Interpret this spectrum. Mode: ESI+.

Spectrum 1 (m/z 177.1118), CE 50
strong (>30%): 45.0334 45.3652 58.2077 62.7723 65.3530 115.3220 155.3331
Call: The ion is C8H17O4+. This scan alone may not settle the call. Some main peaks are unassigned, so the spectrum may be mixed. It comes off at 1.5 min.

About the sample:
Mass spectrometer: Thermo Orbitrap Exploris 240
Run type: pooled QC
This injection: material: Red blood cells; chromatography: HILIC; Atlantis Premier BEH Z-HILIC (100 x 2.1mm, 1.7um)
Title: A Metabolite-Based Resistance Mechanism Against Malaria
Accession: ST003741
